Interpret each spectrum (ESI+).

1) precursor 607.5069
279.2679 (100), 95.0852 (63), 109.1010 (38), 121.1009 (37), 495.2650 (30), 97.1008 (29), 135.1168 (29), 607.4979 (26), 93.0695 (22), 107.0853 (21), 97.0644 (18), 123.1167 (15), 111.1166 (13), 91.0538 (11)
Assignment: Fragment formulas: 279.2679 C19H35O+, 95.0852 C7H11+. Ion formula probably C41H67O3+. Elutes at 54.7 min.

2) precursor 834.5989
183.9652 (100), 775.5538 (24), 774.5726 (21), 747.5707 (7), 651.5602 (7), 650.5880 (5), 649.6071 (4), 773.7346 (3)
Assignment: Ion formula probably C48H85NO8P+. This scan alone may not settle the call. Elutes at 54.8 min.

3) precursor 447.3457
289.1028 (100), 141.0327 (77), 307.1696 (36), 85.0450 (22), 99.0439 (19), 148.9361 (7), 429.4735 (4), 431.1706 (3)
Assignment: Ion formula probably C28H47O4+. This scan alone may not settle the call. Some main peaks are unassigned, so the spectrum may be mixed. Elutes at 54.9 min.

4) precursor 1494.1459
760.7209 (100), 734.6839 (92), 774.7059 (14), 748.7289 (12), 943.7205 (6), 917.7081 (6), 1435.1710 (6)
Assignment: Ion formula probably C80H164N2NaO16P2+. This ion alone may not settle the call. Some main peaks are unassigned, so the spectrum may be mixed. Elutes at 55.0 min.

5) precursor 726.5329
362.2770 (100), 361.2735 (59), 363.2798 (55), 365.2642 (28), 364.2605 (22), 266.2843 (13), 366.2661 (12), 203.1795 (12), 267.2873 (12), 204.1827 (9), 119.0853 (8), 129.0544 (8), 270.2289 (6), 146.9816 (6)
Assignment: Ion formula probably C41H75NO7P+. What was isolated is the M+2 isotope of that ion. Elutes at 55.3 min.

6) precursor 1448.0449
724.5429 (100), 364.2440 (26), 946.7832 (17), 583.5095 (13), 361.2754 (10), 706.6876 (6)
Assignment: Ion formula probably C82H149N2O14P2+. This ion alone may not settle the call. Some main peaks are unassigned, so the spectrum may be mixed. Elutes at 55.3 min.

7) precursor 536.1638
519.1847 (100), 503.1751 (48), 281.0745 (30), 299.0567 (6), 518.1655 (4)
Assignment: Likely siloxane background ion. This scan alone may not settle the call. Elutes at 55.5 min.

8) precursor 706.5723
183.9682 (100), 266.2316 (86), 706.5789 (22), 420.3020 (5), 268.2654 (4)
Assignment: Ion formula probably C39H81NO7P+. This scan alone may not settle the call. Some main peaks are unassigned, so the spectrum may be mixed. Elutes at 55.5 min.

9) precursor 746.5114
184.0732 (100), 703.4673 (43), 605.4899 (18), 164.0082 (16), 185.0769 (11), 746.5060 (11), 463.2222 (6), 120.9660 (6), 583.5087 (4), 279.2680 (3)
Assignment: Ion formula probably C41H74NNaO7P+. This scan alone may not settle the call. Elutes at 55.5 min.

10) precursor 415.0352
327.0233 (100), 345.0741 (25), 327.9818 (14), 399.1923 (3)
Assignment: Likely inorganic or metal-containing ion. This scan alone may not settle the call. Elutes at 55.6 min.

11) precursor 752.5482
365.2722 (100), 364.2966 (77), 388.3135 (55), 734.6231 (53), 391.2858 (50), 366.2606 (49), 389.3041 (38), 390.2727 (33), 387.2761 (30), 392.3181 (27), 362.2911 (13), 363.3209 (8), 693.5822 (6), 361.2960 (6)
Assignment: Ion formula probably C43H77NO7P+. What was isolated is the M+2 isotope of that ion. Elutes at 55.6 min.

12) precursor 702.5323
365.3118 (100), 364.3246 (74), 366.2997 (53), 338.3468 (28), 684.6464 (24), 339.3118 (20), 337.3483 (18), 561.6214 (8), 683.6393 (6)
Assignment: Ion formula probably C39H75NO7P+. What was isolated is the M+2 isotope of that ion. Elutes at 55.8 min.

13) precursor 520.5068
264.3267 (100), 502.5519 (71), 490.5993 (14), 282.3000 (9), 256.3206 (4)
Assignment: Composition C34H66NO2+; not identified further. This scan alone may not settle the call. Some main peaks are unassigned, so the spectrum may be mixed. Elutes at 55.8 min.

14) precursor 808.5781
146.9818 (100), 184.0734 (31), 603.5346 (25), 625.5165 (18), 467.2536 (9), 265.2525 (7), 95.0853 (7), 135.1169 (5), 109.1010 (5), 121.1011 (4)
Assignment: Tentatively the lipid PC 36:2 (C44H84NO8P, [M+Na]+). This scan alone may not settle the call. Elutes at 55.8 min.

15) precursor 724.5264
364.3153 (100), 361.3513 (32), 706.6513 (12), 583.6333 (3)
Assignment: Ion formula probably C41H75NO7P+. This scan alone may not settle the call. Elutes at 56.0 min.

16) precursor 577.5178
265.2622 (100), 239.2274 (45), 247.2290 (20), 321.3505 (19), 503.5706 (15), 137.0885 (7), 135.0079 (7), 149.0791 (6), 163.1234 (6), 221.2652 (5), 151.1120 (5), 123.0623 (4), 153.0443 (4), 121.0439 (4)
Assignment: Composition C37H69O4+; not identified further. This scan alone may not settle the call. Some main peaks are unassigned, so the spectrum may be mixed. Elutes at 56.0 min.

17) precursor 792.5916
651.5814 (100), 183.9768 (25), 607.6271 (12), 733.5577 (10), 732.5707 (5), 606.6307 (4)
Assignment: Assigned ions: 732.5707 C44H79NO5P+, 651.5814 C41H80O3P+. Ion formula probably C46H83NO7P+. Elutes at 56.0 min.

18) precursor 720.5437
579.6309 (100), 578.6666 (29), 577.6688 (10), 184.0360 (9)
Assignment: Ion formula probably C39H77NO8P+. What was isolated is the M+2 isotope of that ion. Elutes at 56.0 min.

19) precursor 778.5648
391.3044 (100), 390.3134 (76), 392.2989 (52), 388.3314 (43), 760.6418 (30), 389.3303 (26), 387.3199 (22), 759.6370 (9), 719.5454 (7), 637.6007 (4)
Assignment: Ion formula probably C45H79NO7P+. What was isolated is the M+2 isotope of that ion. Elutes at 56.0 min.

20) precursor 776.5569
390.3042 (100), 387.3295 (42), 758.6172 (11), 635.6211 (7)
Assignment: Composition C45H79NO7P+; not identified further. Class: Glycerophospholipids. This scan alone may not settle the call. Elutes at 56.1 min.

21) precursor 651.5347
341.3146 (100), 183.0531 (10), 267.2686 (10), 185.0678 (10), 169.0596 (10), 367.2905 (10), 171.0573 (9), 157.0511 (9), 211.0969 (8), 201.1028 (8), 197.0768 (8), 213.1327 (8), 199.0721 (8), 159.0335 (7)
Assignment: Composition C43H71O4+; not identified further. This scan alone may not settle the call. Some main peaks are unassigned, so the spectrum may be mixed. Elutes at 56.2 min.

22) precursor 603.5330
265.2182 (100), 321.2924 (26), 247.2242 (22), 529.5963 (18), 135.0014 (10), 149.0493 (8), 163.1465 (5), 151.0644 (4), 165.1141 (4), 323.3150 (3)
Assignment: Composition C39H71O4+; not identified further. This scan alone may not settle the call. Elutes at 56.4 min.

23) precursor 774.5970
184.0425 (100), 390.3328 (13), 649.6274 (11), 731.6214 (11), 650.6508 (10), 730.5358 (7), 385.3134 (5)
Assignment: Ion formula probably C43H85NO8P+. This scan alone may not settle the call. Elutes at 56.4 min.

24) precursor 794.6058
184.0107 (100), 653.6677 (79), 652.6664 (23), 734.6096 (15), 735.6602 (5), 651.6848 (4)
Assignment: Ion formula probably C46H85NO7P+. This scan alone may not settle the call. Some main peaks are unassigned, so the spectrum may be mixed. Elutes at 56.5 min.

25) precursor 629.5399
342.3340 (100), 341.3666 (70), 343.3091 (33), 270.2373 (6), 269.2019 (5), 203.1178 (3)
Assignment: Ion formula probably C41H71O4+. What was isolated is the M+2 isotope of that ion. Elutes at 56.8 min.

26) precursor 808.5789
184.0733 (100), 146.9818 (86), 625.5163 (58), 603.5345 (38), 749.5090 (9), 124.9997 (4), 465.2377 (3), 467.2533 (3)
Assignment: Ion formula probably C44H84NNaO8P+. Class: Glycerophospholipids. This scan alone may not settle the call. Elutes at 56.9 min.

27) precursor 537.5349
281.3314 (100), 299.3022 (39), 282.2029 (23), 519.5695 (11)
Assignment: Composition C34H69N2O2+; not identified further. This scan alone may not settle the call. Some main peaks are unassigned, so the spectrum may be mixed. Elutes at 57.2 min.

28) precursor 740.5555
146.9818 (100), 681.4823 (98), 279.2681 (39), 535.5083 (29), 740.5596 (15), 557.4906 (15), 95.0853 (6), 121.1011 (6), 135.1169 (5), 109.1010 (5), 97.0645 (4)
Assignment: Assigned ions: 681.4823 C37H71NaO7P+, 535.5083 C35H67O3+, 279.2681 C19H35O+, 146.9818 C2H5NaO4P+, 121.1011 C9H13+, 95.0853 C7H11+. Ion C40H80NNaO7P+, likely [M+Na]+ of C40H80NO7P; structure open. Elutes at 57.2 min.

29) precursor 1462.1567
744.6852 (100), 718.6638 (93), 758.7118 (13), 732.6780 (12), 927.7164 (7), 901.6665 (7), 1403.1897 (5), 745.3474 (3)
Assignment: Ion formula probably C80H164N2NaO14P2+. This ion alone may not settle the call. Some main peaks are unassigned, so the spectrum may be mixed. Elutes at 57.3 min.

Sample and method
Species: Homo sapiens
Acquired on: LTQ Orbitrap Velos
Method: lipidomics, positive mode
Time: 7 hours
Material: Calu-3 2B4 cells
Treatment: MERS-CoV delta16 mutant infection
Data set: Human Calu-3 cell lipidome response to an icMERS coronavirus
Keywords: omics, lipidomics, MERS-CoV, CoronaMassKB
